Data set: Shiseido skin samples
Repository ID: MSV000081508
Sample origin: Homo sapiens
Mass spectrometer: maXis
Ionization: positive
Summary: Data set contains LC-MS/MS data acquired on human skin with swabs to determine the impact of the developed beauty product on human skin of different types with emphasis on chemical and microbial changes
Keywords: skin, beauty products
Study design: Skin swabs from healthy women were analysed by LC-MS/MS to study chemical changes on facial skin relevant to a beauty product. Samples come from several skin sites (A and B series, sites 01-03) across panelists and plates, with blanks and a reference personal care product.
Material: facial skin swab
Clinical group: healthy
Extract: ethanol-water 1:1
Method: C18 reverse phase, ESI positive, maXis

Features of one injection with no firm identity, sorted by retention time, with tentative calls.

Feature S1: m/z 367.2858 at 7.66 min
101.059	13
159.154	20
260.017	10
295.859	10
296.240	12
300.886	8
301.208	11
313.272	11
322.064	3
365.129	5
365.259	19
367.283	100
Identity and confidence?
Composition C20H40NaO4+; not identified further. This ion alone may not settle the call.

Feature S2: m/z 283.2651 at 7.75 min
79.060	14
85.063	10	C5H9O+ (C13H26O lost)
93.070	9	C7H9+ (C11H26O2 lost)
97.066	10	C6H9O+ (C12H26O lost)
97.099	10
99.114	8
115.075	16	C6H11O2+ (C12H24 lost)
116.069	11
121.102	15	C9H13+ (C9H22O2 lost)
125.096	16	C8H13O+ (C10H22O lost)
127.148	12	C9H19+ (C9H16O2 lost)
129.092	24	C7H13O2+ (C11H22 lost)
135.116	19	C10H15+ (C8H20O2 lost)
139.109	8
139.152	8
141.125	6
153.128	7	C10H17O+ (C8H18O lost)
163.151	9
171.130	8
171.990	7
175.152	11
177.165	8
181.160	23	C12H21O+ (C6H14O lost)
182.167	8
185.152	22	C11H21O2+ (C7H14 lost)
195.177	22	C13H23O+ (C5H12O lost)
195.238	7
203.168	7
210.188	8
228.208	11
240.158	8
241.214	7	C15H29O2+ (C3H6 lost)
247.242	100	C18H31+ (2 H2O lost)
265.253	61	C18H33O+ (H2O lost)
266.260	17
283.266	55	precursor
Which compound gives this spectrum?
Likely formula C18H34O2 ([M+H]+, ion C18H35O2+).

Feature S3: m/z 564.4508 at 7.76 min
95.082	12
124.081	9
128.152	5
187.108	5
192.095	9
196.134	5	C11H18NO2+
197.226	11	C14H29+
213.121	8
273.215	14
281.241	9
284.158	10
309.281	100	C20H37O2+
310.282	39
321.241	6
330.238	9
367.835	7
384.123	6
393.301	5
393.326	6
395.200	6
441.256	9
447.971	8
459.273	9
519.312	7
546.177	9
547.419	20	C30H59O8+ (NH3 lost)
548.425	8
549.348	7
561.355	6
561.469	8
561.871	5
562.410	5
562.752	8
564.452	32	precursor
What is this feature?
Tentatively CCCCCCCCC=CCCCCCCCC(=O)OCCOCCOCCOCCOCCOCCO or a related isomer (C30H58O8, [M+NH4]+). A better scan would help confirm this.
Candidates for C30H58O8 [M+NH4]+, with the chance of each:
  CCCCCCCCC=CCCCCCCCC(=O)OCCOCCOCCOCCOCCOCCO, p=68%
  something else, p=32%

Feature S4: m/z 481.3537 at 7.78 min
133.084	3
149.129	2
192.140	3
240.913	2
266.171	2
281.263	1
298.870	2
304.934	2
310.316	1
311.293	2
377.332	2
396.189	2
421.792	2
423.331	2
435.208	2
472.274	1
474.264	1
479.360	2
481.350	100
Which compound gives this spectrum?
Ion formula probably C26H50NaO6+. This ion alone may not settle the call.

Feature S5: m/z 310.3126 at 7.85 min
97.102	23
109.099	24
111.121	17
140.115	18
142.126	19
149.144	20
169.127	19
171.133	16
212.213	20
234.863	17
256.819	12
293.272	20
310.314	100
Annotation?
Ion formula probably C20H40NO+. A better scan would help confirm this.

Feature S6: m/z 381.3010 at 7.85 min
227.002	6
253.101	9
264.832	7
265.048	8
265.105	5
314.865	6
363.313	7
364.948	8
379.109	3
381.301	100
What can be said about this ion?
Ion formula probably C21H42NaO4+. This ion alone may not settle the call.

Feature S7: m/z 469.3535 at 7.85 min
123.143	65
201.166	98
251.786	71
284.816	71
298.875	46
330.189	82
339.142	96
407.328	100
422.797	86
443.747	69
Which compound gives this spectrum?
Ion formula probably C31H47O3+. The selected precursor is its M+2 isotope peak.

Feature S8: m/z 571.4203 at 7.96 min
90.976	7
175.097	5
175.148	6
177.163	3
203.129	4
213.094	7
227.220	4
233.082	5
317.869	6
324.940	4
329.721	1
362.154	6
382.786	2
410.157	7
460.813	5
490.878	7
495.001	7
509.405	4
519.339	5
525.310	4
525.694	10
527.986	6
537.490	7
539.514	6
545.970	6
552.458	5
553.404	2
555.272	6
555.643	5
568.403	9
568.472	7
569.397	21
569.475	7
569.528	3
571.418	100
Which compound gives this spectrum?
Ion formula probably C30H60NaO8+. This ion alone may not settle the call.

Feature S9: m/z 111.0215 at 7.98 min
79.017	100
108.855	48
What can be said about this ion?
Ion formula probably C2H8O3P+. A better scan would help confirm this.

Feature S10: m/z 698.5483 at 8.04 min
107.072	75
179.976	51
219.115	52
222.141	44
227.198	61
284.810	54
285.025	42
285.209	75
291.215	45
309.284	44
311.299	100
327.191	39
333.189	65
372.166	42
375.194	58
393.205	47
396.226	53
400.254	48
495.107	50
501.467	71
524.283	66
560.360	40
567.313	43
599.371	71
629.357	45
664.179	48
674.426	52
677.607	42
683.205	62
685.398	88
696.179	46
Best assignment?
Ion formula probably C36H76NO11+. A better scan would help confirm this. Much of the strong signal is not assigned to this ion.

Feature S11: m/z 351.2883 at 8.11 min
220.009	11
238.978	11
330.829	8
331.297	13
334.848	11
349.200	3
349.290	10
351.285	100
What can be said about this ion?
Composition C20H40NaO3+; not identified further. This ion alone may not settle the call.

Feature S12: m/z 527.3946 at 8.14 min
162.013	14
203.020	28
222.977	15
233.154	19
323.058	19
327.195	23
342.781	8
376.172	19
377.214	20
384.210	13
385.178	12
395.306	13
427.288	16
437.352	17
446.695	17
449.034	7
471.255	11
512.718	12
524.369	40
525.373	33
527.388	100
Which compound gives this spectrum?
Ion formula probably C28H56NaO7+. This ion alone may not settle the call.

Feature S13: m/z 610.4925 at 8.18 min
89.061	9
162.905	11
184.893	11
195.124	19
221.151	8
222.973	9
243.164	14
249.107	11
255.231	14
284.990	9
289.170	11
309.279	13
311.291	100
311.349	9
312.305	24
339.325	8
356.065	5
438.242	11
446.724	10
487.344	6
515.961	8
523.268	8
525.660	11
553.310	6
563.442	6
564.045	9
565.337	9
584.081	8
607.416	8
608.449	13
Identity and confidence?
Composition C32H68NO9+; not identified further. This ion alone may not settle the call. Much of the strong signal is not assigned to this ion.

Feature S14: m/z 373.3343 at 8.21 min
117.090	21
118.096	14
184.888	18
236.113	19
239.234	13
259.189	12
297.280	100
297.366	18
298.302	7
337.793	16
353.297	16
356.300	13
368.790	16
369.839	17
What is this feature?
Ion formula probably C22H45O4+. A better scan would help confirm this.

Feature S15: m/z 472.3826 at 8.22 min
93.073	2
107.085	2	C8H11+
109.102	2	C8H13+
117.090	2	C6H13O2+
119.086	2	C9H11+
123.077	2
123.117	2	C9H15+
137.136	1
143.087	2	C11H11+
156.019	2
158.122	1
176.152	1
184.137	2
196.134	9	C11H18NO2+
197.113	1
197.140	4
210.155	2
215.188	1
222.151	2	C13H20NO2+
224.161	5
236.164	7	C14H22NO2+
250.182	2	C15H24NO2+
255.210	1	C19H27+
262.187	1
264.322	2
306.899	1
313.255	1	C22H33O+ (C8H17NO2 lost)
346.287	1
376.853	1
430.863	1
454.370	11	C30H48NO2+ (H2O lost)
455.370	3
457.241	1
469.386	1
469.830	1
472.378	100	precursor
Best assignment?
Ion formula probably C30H50NO3+.

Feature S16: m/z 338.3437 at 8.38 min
85.119	3
95.081	3
97.099	6
99.117	3	C7H15+
100.079	2
109.101	4	C8H13+
111.118	7	C8H15+
114.093	7	C6H12NO+
117.089	1
125.136	2
128.106	1	C7H14NO+
135.118	3	C10H15+
142.159	2	C9H20N+ (C13H24O lost)
149.133	2	C11H17+ (C11H27NO lost)
153.129	1	C10H17O+ (C12H27N lost)
153.153	1
156.140	2	C9H18NO+ (C13H26 lost)
174.026	2
177.161	3
179.176	3
183.189	1
191.177	4
212.202	2	C13H26NO+ (C9H18 lost)
223.208	2	C15H27O+ (C7H17N lost)
226.219	3
227.020	2
233.239	2
236.035	1
254.246	2	C16H32NO+ (C6H12 lost)
261.139	3
269.870	2
303.302	9	C22H39+ (H2O + NH3 lost)
321.315	11	C22H41O+ (NH3 lost)
322.317	8
338.344	100	precursor
Annotation?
Likely the lipid FA 22:1 amide (C22H43NO, [M+H]+).
